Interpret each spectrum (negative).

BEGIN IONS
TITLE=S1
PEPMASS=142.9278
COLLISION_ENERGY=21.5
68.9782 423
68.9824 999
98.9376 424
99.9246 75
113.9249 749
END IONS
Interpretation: Reads as inorganic or metal-containing ion. (p = 0.80). It comes off at 9.1 min.

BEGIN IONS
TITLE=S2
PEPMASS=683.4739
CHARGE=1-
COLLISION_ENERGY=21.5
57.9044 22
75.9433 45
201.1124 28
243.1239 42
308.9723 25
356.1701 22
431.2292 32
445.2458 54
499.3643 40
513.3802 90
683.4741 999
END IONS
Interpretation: Best ion formula, uncertain: C38H67O10-. It comes off at 9.1 min.

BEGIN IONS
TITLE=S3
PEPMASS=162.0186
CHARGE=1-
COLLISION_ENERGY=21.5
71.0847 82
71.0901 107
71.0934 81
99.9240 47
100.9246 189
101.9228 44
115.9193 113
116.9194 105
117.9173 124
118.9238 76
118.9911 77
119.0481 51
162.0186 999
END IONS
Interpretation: Reads as inorganic or metal-containing ion. (p = 0.80). It comes off at 9.2 min.

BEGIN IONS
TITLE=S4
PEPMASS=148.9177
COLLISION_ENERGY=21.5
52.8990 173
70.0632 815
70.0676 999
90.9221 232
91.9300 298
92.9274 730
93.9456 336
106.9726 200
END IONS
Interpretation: Reads as inorganic or metal-containing ion. (p = 0.80). It comes off at 9.1 min.

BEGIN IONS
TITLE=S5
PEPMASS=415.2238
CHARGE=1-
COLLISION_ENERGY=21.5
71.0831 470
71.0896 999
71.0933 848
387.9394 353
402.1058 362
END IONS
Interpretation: Best ion formula, uncertain: C23H31N2O5-. Some main peaks are unassigned, so the spectrum may be mixed. It comes off at 9.2 min.

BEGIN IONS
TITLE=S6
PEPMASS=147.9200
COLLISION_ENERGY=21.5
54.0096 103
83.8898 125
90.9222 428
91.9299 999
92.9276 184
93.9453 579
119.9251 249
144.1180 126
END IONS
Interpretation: Reads as inorganic or metal-containing ion. (p = 0.80). It comes off at 9.2 min.

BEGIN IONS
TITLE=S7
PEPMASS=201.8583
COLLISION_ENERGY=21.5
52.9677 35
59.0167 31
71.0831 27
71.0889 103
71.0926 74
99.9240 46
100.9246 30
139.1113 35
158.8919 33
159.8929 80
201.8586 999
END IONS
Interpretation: Reads as inorganic or metal-containing ion. This scan alone may not settle the call. (p = 0.78). It comes off at 9.1 min.

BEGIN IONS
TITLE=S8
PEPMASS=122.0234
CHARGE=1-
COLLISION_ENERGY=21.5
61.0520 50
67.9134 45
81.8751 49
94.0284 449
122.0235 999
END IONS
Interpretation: Reads as inorganic or metal-containing ion. This scan alone may not settle the call. (p = 0.78). It comes off at 9.1 min.

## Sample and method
Source: Solanum lycopersicum
Acquired on: Thermo Q Exactive Plus Orbitrap
Study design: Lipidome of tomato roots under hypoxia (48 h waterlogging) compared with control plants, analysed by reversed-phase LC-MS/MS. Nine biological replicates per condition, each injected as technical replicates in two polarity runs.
Treatment: control (no waterlogging)
Strain: Moneymaker
Material: roots
Method: C30 reversed phase, negative mode
Extract: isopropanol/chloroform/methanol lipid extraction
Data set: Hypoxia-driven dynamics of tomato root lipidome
